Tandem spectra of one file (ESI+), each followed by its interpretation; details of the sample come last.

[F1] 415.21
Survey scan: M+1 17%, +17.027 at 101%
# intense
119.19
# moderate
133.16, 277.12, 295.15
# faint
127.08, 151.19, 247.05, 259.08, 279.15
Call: Tentative composition C24H31O6+. The call may need more than this one scan. It comes off at 2427 s. Energy setting: 35.

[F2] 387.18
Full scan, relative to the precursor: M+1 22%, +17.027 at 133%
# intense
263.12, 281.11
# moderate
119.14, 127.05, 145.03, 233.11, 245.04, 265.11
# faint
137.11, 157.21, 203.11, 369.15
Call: Tentative composition C22H27O6+. The call may need more than this one scan. It comes off at 2187 s. Energy setting: 35.

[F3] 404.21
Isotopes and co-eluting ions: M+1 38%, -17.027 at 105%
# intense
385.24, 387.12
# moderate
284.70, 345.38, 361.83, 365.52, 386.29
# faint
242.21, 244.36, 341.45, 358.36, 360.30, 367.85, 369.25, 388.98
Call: Tentative composition C22H30NO6+. The call may need more than this one scan. It comes off at 2185 s. Energy setting: 35.

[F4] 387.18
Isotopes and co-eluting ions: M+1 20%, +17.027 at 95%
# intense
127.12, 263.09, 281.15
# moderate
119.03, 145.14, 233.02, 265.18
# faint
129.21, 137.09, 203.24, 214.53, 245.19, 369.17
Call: Tentative composition C22H27O6+. The call may need more than this one scan. It comes off at 2185 s. Energy setting: 35.

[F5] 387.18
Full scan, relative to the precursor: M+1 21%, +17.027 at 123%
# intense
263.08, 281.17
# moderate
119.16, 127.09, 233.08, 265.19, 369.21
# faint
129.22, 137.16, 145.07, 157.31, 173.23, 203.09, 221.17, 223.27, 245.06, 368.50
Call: Tentative composition C22H27O6+. The call may need more than this one scan. It comes off at 2192 s. Energy setting: 35.

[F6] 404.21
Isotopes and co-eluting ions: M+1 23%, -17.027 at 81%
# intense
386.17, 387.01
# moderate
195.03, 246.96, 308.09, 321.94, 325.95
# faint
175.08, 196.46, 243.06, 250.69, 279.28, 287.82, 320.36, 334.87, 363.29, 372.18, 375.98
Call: Tentative composition C22H30NO6+. The call may need more than this one scan. It comes off at 2194 s. Energy setting: 35.

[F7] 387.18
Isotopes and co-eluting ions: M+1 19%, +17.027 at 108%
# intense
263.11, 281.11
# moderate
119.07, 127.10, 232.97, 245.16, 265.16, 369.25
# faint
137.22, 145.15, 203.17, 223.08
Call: Tentative composition C22H27O6+. The call may need more than this one scan. It comes off at 2189 s. Energy setting: 35.

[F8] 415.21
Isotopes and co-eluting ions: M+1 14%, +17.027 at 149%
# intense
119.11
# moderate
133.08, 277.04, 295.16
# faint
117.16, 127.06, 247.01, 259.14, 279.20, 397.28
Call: Tentative composition C24H31O6+. The call may need more than this one scan. It comes off at 2426 s. Energy setting: 35.

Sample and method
Organism listed for the study: Brassica oleracea var. capitata
Mass spectrometer: LTQ-FT (Thermo Fisher Scientific)
Sample metadata: treatment: 6t compost; organism: Brassica oleracea var. capitata; cultivar: YR Seisyun; tissue: leaf
Title: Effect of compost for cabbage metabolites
